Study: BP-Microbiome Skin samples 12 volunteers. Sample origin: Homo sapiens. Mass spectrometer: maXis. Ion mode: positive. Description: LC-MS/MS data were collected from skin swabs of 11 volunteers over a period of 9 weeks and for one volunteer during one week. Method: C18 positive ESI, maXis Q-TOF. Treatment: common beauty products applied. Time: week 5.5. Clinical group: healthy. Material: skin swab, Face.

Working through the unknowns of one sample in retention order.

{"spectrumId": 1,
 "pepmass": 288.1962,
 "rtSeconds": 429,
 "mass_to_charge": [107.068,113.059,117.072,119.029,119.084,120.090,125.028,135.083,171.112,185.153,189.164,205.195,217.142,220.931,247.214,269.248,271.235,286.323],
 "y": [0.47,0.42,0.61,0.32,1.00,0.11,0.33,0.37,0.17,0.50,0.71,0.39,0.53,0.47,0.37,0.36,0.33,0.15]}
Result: Assigned ions: 189.164 C14H21+, 185.153 C11H21O2+, 119.084 C9H11+. Tentative composition C18H26NO2+. Some main peaks are unassigned, so the spectrum may be mixed.

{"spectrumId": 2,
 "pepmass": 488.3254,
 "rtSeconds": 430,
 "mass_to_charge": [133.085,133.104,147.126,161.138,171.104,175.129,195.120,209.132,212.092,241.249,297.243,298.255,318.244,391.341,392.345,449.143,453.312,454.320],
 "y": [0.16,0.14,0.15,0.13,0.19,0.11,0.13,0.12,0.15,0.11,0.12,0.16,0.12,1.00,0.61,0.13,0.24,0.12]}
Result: Ion formula C22H50NO8S+; adduct and structure open. Class: Organic sulfuric acids and derivatives. This scan alone may not settle the call. Estimated probability 0.90.

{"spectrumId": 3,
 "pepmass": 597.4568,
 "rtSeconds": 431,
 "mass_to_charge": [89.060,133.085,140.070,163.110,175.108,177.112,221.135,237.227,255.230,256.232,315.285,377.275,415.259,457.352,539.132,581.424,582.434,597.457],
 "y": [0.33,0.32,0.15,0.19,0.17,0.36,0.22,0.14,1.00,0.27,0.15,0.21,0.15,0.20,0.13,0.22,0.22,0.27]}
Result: Tentative composition C31H65O10+. This scan alone may not settle the call.

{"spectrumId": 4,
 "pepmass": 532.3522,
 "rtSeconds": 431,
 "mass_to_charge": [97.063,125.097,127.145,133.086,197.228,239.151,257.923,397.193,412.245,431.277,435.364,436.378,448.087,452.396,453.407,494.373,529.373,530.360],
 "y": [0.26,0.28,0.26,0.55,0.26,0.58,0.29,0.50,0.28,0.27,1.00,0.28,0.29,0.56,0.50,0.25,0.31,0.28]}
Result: Precursor loses SO3 to 452.396. Tentative composition C24H54NO9S+. This scan alone may not settle the call.

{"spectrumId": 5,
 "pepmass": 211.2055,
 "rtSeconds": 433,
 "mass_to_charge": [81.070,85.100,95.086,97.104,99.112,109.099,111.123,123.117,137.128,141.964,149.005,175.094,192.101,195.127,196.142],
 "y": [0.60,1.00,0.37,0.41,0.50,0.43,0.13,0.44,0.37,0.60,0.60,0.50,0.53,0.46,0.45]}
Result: Peaks explained: 123.117 C9H15+, 95.086 C7H11+, 81.070 C6H9+. Tentative composition C14H27O+. Some main peaks are unassigned, so the spectrum may be mixed.

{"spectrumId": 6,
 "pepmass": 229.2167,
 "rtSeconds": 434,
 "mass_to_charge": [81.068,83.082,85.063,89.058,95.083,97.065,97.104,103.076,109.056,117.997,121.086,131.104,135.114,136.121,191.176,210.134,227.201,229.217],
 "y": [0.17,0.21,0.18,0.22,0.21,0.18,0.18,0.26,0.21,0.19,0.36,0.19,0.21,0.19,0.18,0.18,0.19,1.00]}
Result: Assigned ions: 103.076 C5H11O2+, 97.065 C6H9O+. Ion formula C14H29O2+; adduct and structure open. Some main peaks are unassigned, so the spectrum may be mixed.

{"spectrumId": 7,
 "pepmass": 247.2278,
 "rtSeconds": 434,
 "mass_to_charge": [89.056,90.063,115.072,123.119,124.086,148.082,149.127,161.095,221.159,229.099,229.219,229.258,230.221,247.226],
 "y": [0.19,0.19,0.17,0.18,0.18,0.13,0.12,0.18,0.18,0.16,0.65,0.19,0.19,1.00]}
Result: Tentative composition C14H31O3+. This scan alone may not settle the call. Some main peaks are unassigned, so the spectrum may be mixed.

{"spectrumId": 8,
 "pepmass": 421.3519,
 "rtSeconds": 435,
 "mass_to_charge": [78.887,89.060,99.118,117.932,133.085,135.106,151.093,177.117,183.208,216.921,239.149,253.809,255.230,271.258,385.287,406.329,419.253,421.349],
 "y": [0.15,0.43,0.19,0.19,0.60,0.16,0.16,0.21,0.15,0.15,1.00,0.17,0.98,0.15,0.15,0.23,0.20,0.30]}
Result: C23H49O6+; most likely C23H48O6 as [M+H]+. No structure assigned. Some main peaks are unassigned, so the spectrum may be mixed.

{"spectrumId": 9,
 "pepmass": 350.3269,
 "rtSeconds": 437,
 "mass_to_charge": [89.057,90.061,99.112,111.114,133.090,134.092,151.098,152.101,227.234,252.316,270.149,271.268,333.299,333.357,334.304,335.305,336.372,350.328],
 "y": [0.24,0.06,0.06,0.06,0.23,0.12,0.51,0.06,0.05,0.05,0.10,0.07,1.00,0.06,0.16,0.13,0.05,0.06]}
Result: Precursor loses NH3 to 333.299. Tentative composition C19H44NO4+. This scan alone may not settle the call.

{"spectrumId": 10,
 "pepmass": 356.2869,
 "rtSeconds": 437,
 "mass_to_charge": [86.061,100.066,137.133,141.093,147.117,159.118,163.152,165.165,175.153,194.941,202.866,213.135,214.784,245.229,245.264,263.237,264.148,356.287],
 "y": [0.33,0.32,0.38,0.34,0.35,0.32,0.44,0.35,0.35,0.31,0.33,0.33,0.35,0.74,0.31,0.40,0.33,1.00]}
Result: Tentative composition C21H39O4+. What was isolated is the M+1 isotope of that ion.

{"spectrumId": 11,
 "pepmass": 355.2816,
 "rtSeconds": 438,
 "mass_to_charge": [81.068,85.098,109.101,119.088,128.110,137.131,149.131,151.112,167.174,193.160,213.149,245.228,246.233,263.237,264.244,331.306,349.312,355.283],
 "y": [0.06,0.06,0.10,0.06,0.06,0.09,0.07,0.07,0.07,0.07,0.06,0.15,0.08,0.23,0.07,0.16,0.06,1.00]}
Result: Tentative composition C21H39O4+. This scan alone may not settle the call.

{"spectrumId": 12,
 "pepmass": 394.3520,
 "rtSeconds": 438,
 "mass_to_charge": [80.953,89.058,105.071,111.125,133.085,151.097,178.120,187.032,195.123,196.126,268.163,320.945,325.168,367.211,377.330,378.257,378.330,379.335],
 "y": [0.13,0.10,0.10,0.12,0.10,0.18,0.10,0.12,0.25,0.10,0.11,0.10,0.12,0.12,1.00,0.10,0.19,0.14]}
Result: Ion formula C21H48NO5+; adduct and structure open. This scan alone may not settle the call.

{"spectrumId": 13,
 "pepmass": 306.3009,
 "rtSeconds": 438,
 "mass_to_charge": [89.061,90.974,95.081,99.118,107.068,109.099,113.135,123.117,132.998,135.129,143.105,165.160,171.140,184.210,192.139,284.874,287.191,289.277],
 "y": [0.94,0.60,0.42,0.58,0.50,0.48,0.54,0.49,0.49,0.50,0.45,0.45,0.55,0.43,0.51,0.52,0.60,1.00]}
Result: Low-mass fragments fit 89.061 C4H9O2+. Commonly read as 89.061 (polyethylene glycol unit), though other structures fit.

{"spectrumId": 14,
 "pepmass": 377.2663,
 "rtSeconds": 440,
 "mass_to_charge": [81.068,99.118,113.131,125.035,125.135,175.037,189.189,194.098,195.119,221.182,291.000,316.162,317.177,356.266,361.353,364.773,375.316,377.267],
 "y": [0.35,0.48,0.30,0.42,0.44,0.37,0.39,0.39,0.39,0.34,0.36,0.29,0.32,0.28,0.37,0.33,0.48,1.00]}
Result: Tentative composition C21H38NaO4+. This ion alone may not settle the call. Some main peaks are unassigned, so the spectrum may be mixed.

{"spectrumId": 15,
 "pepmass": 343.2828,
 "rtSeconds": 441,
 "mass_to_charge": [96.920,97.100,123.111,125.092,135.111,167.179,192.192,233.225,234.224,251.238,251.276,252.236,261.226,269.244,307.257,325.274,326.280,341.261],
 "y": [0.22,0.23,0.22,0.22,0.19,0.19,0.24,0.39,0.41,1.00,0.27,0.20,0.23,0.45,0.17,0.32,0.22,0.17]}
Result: Assigned ions: 251.238 C17H31O+, 233.225 C17H29+. Tentative composition C20H39O4+.

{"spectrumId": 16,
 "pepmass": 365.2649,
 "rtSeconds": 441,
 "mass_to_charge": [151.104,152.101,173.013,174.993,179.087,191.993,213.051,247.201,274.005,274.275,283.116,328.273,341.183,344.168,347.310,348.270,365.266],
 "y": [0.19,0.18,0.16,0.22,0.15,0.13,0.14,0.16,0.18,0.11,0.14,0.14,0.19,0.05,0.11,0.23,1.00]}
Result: Tentative composition C20H38NaO4+. This ion alone may not settle the call. Some main peaks are unassigned, so the spectrum may be mixed.

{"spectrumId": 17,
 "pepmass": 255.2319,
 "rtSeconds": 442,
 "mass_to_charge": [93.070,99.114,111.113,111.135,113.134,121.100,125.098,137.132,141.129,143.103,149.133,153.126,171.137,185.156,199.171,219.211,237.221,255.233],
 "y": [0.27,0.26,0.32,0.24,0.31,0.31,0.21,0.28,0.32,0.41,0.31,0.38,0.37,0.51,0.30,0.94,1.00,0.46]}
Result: Precursor loses H2O to 237.221, 2 H2O to 219.211. Fragment formulas: 237.221 C16H29O+, 219.211 C16H27+, 171.137 C10H19O2+, 153.126 C10H17O+, 141.129 C9H17O+, 113.134 C8H17+. Ion formula C16H31O2+; adduct and structure open.

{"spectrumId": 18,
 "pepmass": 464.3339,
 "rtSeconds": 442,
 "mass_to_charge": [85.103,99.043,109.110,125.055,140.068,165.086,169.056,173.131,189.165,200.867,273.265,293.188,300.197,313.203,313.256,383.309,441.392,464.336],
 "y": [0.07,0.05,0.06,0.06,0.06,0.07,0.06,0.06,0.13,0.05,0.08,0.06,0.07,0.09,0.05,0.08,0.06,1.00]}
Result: Ion formula C25H47NNaO5+; adduct and structure open. This ion alone may not settle the call.

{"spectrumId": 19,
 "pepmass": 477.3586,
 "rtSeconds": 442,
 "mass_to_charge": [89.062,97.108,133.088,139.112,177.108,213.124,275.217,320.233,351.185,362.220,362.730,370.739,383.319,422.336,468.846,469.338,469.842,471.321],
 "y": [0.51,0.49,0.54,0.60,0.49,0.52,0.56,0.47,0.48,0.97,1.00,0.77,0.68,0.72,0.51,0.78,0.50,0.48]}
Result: Tentative composition C29H49O5+. This scan alone may not settle the call. Some main peaks are unassigned, so the spectrum may be mixed.

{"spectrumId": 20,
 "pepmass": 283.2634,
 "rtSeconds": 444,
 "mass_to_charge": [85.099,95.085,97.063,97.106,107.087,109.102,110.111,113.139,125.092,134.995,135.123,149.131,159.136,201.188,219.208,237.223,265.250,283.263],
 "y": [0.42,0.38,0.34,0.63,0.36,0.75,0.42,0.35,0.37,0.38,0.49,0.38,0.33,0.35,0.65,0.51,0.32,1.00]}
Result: Assigned ions: 237.223 C16H29O+, 149.131 C11H17+, 109.102 C8H13+, 95.085 C7H11+. A weak lead: FA 16:1 ethyl ester, C18H34O2, [M+H]+. Some main peaks are unassigned, so the spectrum may be mixed.

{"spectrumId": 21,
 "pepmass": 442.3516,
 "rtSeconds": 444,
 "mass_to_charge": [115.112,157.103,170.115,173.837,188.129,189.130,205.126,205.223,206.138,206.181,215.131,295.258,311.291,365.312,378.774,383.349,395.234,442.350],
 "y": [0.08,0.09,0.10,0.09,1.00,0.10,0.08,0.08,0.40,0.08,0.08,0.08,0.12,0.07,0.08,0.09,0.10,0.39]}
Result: Peaks explained: 383.349 C24H47O3+, 206.138 C9H20NO4+, 188.129 C9H18NO3+, 115.112 C7H15O+. Tentative composition C25H48NO5+. Estimated probability 0.54.

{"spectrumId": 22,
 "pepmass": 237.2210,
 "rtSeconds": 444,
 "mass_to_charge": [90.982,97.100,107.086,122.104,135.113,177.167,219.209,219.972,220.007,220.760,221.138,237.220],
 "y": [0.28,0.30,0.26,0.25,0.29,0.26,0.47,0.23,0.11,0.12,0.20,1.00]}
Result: Precursor loses H2O to 219.209. Peaks explained: 219.209 C16H27+, 107.086 C8H11+, 97.100 C7H13+. Tentative composition C16H29O+.

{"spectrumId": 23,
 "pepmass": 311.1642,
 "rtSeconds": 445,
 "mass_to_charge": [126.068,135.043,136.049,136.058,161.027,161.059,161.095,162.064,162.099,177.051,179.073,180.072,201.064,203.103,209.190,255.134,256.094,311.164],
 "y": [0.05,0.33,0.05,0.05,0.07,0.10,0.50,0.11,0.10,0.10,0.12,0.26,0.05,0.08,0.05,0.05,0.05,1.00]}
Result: Peaks explained: 161.095 C11H13O+, 161.059 C10H9O2+, 135.043 C8H7O2+. Tentatively Avobenzone, COc1ccc(C(=O)CC(=O)c2ccc(C(C)(C)C)cc2)cc1 (C20H22O3, [M+H]+). Estimated probability 0.62.
Structure candidates for C20H22O3 [M+H]+, most likely first: Avobenzone, COc1ccc(C(=O)CC(=O)c2ccc(C(C)(C)C)cc2)cc1 (0.62); other (0.38)

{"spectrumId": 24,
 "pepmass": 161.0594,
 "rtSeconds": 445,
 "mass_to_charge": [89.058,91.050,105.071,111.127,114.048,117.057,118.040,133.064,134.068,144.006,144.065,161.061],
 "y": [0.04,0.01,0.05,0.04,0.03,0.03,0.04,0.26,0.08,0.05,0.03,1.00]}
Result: Precursor loses CO to 133.064. Ion formula C10H9O2+; adduct and structure open. May be an in-source fragment.

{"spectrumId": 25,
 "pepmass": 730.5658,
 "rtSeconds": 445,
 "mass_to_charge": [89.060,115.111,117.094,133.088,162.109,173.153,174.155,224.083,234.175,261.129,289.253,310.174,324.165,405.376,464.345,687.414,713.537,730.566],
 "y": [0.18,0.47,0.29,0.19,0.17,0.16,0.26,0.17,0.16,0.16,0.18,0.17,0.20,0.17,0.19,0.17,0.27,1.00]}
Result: Precursor loses NH3 to 713.537. Tentative composition C37H80NO12+. This ion alone may not settle the call. Estimated probability 0.66.
